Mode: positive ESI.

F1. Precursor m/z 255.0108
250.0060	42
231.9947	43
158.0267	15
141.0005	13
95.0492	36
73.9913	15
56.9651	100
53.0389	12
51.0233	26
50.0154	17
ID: Fragments with one fitting formula: 53.0389 C4H5+, 51.0233 C4H3+. Elutes at 310 s.

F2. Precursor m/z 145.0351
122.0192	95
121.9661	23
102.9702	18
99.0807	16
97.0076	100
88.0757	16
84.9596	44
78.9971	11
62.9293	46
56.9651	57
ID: No annotation. Elutes at 312 s.

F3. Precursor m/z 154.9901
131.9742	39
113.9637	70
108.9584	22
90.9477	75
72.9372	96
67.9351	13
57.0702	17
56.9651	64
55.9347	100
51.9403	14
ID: Reads as inorganic or metal-containing ion. Elutes at 314 s.

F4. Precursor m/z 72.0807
72.0808	57	C4H10N+ precursor
60.9579	18
57.0576	8
55.0545	100	C4H7+ (NH3 lost)
53.0025	4
ID: The ion is C4H10N+. Elutes at 305 s.

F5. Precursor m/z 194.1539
194.1538	100	C12H20NO+ precursor
138.0659	14
135.0436	4
110.0710	4
107.0491	9	C7H7O+ (C5H13N lost)
81.0698	7	C6H9+
79.0540	4	C6H7+
70.0652	9	C4H8N+
67.0543	9	C5H7+
51.0231	7	C4H3+
ID: Ion formula probably C12H20NO+. Elutes at 307 s.
Chance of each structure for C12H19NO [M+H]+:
- 2-[(5Z)-hepta-1,5-dien-3-yl]pyrrolidine-1-carbaldehyde, C=CC(CC=CC)C1CCCN1C=O: 7%
- 2-cyclohex-3-en-1-yl-1-[(3S)-pyrrolidin-3-yl]ethanone, O=C(CC1CC=CCC1)C1CCNC1: 5%
- not listed: 88%

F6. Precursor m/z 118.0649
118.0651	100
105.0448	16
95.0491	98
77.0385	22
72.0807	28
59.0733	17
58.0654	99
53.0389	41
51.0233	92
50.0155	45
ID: The ion is C8H8N+. Elutes at 300 s.

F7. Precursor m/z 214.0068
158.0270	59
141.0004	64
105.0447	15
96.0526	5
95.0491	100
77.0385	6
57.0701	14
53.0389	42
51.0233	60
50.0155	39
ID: No confident match or formula. Elutes at 314 s.

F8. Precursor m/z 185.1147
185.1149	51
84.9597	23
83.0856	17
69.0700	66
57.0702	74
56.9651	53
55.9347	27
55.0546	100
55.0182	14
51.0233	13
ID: Fragments with one fitting formula: 57.0702 C4H9+. Formula candidates: C8H18NaO3+ 0.10. Elutes at 312 s.

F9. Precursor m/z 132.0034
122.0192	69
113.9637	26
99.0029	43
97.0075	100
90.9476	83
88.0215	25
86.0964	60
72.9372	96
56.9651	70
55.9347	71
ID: Not annotated. Elutes at 304 s.

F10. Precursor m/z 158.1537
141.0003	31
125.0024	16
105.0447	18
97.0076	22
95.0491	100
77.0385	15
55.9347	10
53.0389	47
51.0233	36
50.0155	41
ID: Ion formula probably C9H20NO+. This spectrum alone may not be enough to confirm it. Much of the strong signal is not assigned to this ion. Elutes at 306 s.

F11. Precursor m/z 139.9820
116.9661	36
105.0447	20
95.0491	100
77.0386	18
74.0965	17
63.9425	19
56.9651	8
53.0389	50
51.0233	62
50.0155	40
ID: Unassigned. Elutes at 300 s.

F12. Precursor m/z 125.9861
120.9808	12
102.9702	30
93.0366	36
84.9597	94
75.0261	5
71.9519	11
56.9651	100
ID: Reads as inorganic or metal-containing ion. Elutes at 311 s.

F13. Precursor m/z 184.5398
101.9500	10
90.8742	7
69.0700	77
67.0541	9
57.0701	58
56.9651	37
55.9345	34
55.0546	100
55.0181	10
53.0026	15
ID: Not annotated. Elutes at 314 s.

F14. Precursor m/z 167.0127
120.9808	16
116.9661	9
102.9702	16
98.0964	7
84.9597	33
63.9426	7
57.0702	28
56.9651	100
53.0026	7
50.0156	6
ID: Reads as inorganic or metal-containing ion. Elutes at 313 s.

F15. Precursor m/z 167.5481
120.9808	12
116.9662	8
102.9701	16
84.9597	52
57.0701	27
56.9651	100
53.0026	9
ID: Reads as inorganic or metal-containing ion. Elutes at 301 s.

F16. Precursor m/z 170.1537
170.1540	94	C10H20NO+ precursor
95.0492	14
89.0710	48
83.0855	25	C6H11+ (C4H9NO lost)
72.0444	100	C3H6NO+ (C7H14 lost)
57.0702	11	C4H9+
55.9347	12
55.0545	98	C4H7+
53.0389	13	C4H5+
53.0025	10	C3HO+
ID: Likely formula C10H19NO ([M+H]+, ion C10H20NO+). Elutes at 313 s.

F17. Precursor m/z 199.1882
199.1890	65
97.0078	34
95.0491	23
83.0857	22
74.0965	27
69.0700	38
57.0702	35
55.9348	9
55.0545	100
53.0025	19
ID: Likely formula C12H23NO ([M+H]+, ion C12H24NO+). What was isolated is the M+1 isotope of that ion. Elutes at 310 s.

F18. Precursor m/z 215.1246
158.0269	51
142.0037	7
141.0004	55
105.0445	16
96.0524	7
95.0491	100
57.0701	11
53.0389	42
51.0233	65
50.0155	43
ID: Fragments with one fitting formula: 105.0445 C6H5N2+, 57.0701 C4H9+. Elutes at 306 s.

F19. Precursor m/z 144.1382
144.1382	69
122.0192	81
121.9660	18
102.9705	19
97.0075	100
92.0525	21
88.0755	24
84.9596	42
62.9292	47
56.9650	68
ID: The ion is C8H18NO+. This scan alone may not settle the call. Much of the strong signal is not assigned to this ion. Elutes at 298 s.

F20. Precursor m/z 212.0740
212.0739	41	C10H14NO2S+ precursor
170.0272	11	C7H8NO2S+ (C3H6 lost)
141.0004	57	C6H5O2S+ (C4H9N lost)
105.0446	19
95.0491	100	C6H7O+
70.0651	53	C4H8N+
56.9651	20
53.0389	49	C4H5+
51.0233	55	C4H3+
50.0155	41	C4H2+•
ID: Ion formula probably C10H14NO2S+. Elutes at 303 s.
Chance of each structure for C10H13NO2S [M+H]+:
- 1-(benzenesulfonyl)pyrrolidine, O=S(=O)(c1ccccc1)N1CCCC1: 44%
- not listed: 56%

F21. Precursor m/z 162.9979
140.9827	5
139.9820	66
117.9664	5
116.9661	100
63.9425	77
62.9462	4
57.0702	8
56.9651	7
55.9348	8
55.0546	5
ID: Reads as inorganic or metal-containing ion. Elutes at 304 s.

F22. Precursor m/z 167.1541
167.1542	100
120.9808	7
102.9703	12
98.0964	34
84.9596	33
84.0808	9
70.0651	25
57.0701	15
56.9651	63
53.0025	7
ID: Ion formula probably C10H19N2+. This spectrum alone may not be enough to confirm it. Elutes at 309 s.

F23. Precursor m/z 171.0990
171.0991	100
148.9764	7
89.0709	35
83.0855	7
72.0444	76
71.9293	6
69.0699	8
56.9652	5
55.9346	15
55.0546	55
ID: No annotation. Elutes at 304 s.

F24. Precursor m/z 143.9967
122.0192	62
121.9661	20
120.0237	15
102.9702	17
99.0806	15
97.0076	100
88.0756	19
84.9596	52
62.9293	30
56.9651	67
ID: Not annotated. Elutes at 313 s.

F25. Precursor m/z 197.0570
95.0854	38	C7H11+
84.0443	36
81.0698	58	C6H9+
79.0542	32	C6H7+
69.0698	41	C5H9+
67.0544	65	C5H7+
56.9651	60
55.0545	100	C4H7+
55.0181	21	C3H3O+
53.0024	11	C3HO+
ID: Ion formula probably C8H14KO3+. Another ion of the same compound would help confirm this. Elutes at 302 s.

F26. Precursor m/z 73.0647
73.0648	23	C4H9O+ precursor
60.9580	14
55.0546	100	C4H7+ (H2O lost)
ID: Likely formula C4H8O ([M+H]+, ion C4H9O+). Elutes at 308 s.
Chance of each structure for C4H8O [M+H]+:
- Tetrahydrofuran, C1CCOC1: 34%
- Butanone, CCC(C)=O: 8%
- 2-methylpropanal, CC(C)C=O: 6%
- Cyclobutanol, OC1CCC1: 3%
- not listed: 49%

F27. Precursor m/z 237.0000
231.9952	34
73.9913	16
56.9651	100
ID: Probably not a sample metabolite as such: calcium adduct ion, CaC8H9N2O2S+. Elutes at 300 s.

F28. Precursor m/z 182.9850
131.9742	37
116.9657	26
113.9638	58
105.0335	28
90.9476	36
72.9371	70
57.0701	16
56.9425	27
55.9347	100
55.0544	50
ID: Reads as inorganic or metal-containing ion. Elutes at 311 s.

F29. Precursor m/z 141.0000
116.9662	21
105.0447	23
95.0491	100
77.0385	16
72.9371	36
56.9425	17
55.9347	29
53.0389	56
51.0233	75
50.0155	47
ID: The ion is C6H5O2S+. Possibly formed in the source. Much of the strong signal is not assigned to this ion. Elutes at 309 s.

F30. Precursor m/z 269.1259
269.1256	65	C14H18N2NaO2+ precursor
223.1540	10
218.0514	10
211.0557	10
210.0524	100	C11H9NNaO2+ (C3H9N lost)
182.0571	26	C10H9NNaO+ (C4H9NO lost)
134.0124	12
57.9351	11
56.9651	84
55.9347	14
ID: [M+Na]+ of C14H18N2O2, probably Hypaphorine, C[N+](C)(C)C(Cc1c[nH]c2ccccc12)C(=O)O. This scan alone may not settle the call. Elutes at 298 s.
Chance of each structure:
- Hypaphorine, C[N+](C)(C)C(Cc1c[nH]c2ccccc12)C(=O)O as [M+Na]+: 76%
- 3-(1H-indol-3-yl)-2-(propylamino)propanoic acid, CCCNC(Cc1c[nH]c2ccccc12)C(=O)O as [M+Na]+: 5%
- not listed: 19%

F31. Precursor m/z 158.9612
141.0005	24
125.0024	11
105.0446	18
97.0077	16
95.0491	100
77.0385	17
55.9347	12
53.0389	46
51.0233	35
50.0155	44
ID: Probably not a sample metabolite as such: iron adduct ion, FeC3H5NO3+. This scan alone may not settle the call. Elutes at 298 s.

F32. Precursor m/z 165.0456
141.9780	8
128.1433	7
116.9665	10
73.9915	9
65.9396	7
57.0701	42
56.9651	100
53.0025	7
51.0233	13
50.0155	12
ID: Fragments with one fitting formula: 51.0233 C4H3+. Elutes at 300 s.

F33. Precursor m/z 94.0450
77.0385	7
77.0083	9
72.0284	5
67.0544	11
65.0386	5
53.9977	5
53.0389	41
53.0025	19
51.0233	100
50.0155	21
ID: Unknown. Elutes at 312 s.

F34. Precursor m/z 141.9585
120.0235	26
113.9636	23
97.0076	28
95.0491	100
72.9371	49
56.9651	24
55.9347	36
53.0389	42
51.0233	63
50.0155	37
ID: Probably not a sample metabolite as such: iron adduct ion, FeC3H4NO2+. Elutes at 301 s.

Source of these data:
Source: Homo sapiens
Instrument: Q Exactive
Clinical group: first episode psychosis
Material: plasma
Study: Global and targeted metabolomics characterizes antipsychotic medications, amino acid signatures, and platelet-activating factor involvement in first-episode psychosis
Repository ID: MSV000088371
